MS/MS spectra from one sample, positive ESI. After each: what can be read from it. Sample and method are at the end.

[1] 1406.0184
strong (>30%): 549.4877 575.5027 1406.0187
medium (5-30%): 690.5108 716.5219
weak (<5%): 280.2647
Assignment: The ion is C74H148N2NaO16P2+. Another ion of the same compound would help confirm this. Some main peaks are unassigned, so the spectrum may be mixed. Observed at 1033 s.

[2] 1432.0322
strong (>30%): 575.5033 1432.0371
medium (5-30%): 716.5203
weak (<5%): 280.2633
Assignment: Tentative composition C78H149N2O16P2+. Another ion of the same compound would help confirm this. Some main peaks are unassigned, so the spectrum may be mixed. Observed at 1073 s.

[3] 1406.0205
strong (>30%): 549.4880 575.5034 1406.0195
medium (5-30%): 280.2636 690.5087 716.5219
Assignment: Tentative composition C74H148N2NaO16P2+. Another ion of the same compound would help confirm this. Some main peaks are unassigned, so the spectrum may be mixed. Observed at 1110 s.

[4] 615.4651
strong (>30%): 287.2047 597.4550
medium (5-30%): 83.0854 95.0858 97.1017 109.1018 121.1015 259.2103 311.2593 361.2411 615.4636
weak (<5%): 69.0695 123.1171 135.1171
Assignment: Neutral losses: H2O to 597.4550. Small ions: 109.1018 C8H13+, 97.1017 C7H13+, 95.0858 C7H11+, 83.0854 C6H11+. Formula candidates: C35H67O6S+ (93% of fragment height). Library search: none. Observed at 1169 s.

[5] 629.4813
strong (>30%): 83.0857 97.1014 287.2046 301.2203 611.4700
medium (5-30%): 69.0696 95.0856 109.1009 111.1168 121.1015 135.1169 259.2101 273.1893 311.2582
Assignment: Tentative composition C36H69O6S+. Observed at 1203 s.
Peak assignments: 69.0696 C5H9+; 83.0857 C6H11+; 95.0856 C7H11+; 97.1014 C7H13+; 109.1009 C8H13+; 111.1168 C8H15+; 259.2101 C15H31OS+; 273.1893 C15H29O2S+; 287.2046 C16H31O2S+; 301.2203 C17H33O2S+; 311.2582 C19H35O3+; 611.4700 C36H67O5S+ (H2O lost)
Possible structures for C36H68O6S [M+H]+ (probability): CCCCCCCCCCCCCCC(=O)OC(CO)COC(=O)CCCCCCCCCCCCCCCSC(C)=O, p=29%; CCCCCCCCCCCCCCCC(=O)OC(CO)COC(=O)CCCCCCCCCCCCCCSC(C)=O, p=8%; something else, p=63%

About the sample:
Organism: Vibrio
Mass spectrometer: impact II
Study design: Bacteria isolated from Scleractinia corals were cultured on agar or in broth and extracted, either wet or lyophilized. Extracts were tested for activity against pathogenic Vibrio, relevant to Stony Coral Tissue Loss Disease. Media, solvent and LC-MS blanks are included.
Medium: agar
Extract: Wet
Strain: Of5-H9
Title: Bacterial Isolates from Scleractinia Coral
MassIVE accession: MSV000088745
